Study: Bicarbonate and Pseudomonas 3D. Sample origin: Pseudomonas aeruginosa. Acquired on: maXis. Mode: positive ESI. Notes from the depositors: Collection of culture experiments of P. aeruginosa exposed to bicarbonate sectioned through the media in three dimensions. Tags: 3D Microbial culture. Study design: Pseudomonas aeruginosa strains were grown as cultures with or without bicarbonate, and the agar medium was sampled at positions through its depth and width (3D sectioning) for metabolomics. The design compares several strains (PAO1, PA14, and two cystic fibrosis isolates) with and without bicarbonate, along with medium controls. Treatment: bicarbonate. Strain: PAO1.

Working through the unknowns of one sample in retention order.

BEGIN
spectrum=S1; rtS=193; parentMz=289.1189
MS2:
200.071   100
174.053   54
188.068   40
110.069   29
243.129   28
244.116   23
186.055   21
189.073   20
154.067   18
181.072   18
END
C15H17N2O4+; most likely C15H16N2O4 as [M+H]+. No structure assigned. Much of the strong signal is not assigned to this ion.

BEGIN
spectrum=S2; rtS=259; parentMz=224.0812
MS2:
179.059   100 = C12H7N2+ loss of CH3NO
152.048   30
207.053   18
171.054   16 = C10H7N2O+ loss of C3H3N
180.065   14
181.070   14
128.046   14
153.043   11
50.052   9
125.034   8
END
[M+H]+ of C13H9N3O; a weak lead is phenazine-1-carboxamide, NC(=O)c1cccc2nc3ccccc3nc12 or something close to it. Likely class: Diazanaphthalenes. Confidence 0.62.
Ranked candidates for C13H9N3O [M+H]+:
0.43 phenazine-1-carboxamide, NC(=O)c1cccc2nc3ccccc3nc12
0.57 other

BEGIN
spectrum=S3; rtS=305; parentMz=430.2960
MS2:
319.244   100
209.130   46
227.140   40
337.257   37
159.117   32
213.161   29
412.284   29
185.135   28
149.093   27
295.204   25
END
Tentative composition C26H40NO4+. This ion alone may not settle the call. Much of the strong signal is not assigned to this ion.

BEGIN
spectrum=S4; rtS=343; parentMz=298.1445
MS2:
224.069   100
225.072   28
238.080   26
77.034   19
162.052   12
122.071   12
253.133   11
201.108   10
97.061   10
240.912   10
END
C18H20NO3+; most likely C18H19NO3 as [M+H]+. No structure assigned. Much of the strong signal is not assigned to this ion.

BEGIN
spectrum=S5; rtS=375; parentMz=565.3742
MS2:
294.184   100
295.185   33
292.168   17
270.188   15
343.145   11
241.060   10
299.156   10 = C21H19N2+
53.043   10
284.211   10
296.198   10 = C18H27NNaO+
END
Tentative composition C36H50N2NaO2+. This ion alone may not settle the call. Confidence 0.77.

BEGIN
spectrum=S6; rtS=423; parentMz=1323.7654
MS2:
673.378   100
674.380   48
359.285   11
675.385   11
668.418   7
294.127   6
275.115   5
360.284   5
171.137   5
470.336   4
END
The ion is C64H116NaO26+. This ion alone may not settle the call. Much of the strong signal is not assigned to this ion.

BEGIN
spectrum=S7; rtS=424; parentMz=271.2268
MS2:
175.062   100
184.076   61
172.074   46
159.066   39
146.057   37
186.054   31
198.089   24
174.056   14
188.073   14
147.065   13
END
Formula: undetermined. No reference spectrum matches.

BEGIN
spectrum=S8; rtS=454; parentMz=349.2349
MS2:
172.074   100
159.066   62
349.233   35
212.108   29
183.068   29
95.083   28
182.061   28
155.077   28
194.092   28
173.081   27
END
Tentative composition C21H33O4+. This spectrum alone may not be enough to confirm it. Much of the strong signal is not assigned to this ion.

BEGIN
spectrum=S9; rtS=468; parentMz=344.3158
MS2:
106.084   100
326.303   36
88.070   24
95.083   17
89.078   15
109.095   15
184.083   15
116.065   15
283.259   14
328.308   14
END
The ion is C20H42NO3+. Much of the strong signal is not assigned to this ion.

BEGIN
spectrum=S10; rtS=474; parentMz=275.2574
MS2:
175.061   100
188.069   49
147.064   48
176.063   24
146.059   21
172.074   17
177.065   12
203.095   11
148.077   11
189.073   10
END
Formula: undetermined. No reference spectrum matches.

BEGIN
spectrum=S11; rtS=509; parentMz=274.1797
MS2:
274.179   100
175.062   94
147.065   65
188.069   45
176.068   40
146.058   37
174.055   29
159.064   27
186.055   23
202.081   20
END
C17H24NO2+; most likely C17H23NO2 as [M+H]+. No structure assigned. Much of the strong signal is not assigned to this ion.

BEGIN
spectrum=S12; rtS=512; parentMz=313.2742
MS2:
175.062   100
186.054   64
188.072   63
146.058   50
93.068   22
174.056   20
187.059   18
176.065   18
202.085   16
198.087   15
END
Tentative composition C19H37O3+. This spectrum alone may not be enough to confirm it. Much of the strong signal is not assigned to this ion.

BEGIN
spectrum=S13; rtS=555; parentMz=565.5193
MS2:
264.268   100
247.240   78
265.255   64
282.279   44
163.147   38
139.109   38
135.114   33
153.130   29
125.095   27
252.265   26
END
Tentative composition C36H69O4+. Much of the strong signal is not assigned to this ion.

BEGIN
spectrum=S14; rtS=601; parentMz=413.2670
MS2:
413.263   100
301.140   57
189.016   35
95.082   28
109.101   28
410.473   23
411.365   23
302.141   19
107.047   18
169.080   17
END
Tentative composition C24H38NaO4+. Much of the strong signal is not assigned to this ion.

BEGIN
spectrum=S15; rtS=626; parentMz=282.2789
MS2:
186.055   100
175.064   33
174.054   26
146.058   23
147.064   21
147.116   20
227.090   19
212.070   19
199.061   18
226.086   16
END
Tentative composition C18H36NO+. Much of the strong signal is not assigned to this ion.

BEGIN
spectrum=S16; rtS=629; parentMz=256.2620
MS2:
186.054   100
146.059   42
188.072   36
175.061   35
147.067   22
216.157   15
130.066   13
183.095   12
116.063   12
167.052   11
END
Formula: undetermined. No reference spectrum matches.

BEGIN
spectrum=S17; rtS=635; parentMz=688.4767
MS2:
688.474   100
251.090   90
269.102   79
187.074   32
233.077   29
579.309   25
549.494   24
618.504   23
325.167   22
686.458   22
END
Formula: undetermined. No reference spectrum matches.

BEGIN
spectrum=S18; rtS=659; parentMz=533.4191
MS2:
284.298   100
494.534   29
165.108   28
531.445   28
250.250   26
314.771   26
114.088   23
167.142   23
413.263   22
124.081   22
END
Formula: undetermined. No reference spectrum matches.

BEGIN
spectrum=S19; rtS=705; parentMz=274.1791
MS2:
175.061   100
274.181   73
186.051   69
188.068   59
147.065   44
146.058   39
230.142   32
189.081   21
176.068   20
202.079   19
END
C17H24NO2+; most likely C17H23NO2 as [M+H]+. No structure assigned. Much of the strong signal is not assigned to this ion.

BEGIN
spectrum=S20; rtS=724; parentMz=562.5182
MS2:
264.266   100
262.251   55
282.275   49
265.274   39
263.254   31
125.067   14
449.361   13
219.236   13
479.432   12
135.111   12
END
Likely the lipid Cer 36:3;O2 (C36H67NO3, [M+H]+). Much of the strong signal is not assigned to this ion.

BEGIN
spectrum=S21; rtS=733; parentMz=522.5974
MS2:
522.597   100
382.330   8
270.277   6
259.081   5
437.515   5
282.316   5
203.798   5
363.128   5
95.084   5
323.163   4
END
Tentative composition C36H76N+.

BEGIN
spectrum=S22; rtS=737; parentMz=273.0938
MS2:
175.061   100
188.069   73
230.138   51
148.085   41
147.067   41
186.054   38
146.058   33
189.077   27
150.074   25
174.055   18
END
Formula: undetermined. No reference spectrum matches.

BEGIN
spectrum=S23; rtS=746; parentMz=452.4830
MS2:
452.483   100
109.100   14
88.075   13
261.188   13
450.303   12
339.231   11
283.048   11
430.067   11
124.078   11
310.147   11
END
Tentative composition C30H62NO+.

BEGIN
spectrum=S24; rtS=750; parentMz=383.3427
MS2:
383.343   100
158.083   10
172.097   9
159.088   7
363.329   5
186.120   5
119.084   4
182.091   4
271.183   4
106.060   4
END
Tentative composition C26H43N2+.

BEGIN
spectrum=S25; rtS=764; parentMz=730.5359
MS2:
589.521   100 = C38H69O4+
590.525   47
184.072   27 = C5H15NO4P+
549.511   20
162.105   17
413.215   17
486.334   16 = C26H49NO5P+
727.538   16
183.084   16
138.130   15
END
Tentative composition C40H77NO8P+. Likely class: Glycerophospholipids. Confidence 0.81.

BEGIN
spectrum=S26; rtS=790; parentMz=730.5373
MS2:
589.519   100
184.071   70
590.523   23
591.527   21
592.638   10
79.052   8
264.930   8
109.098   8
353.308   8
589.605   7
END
The ion is C40H77NO8P+.
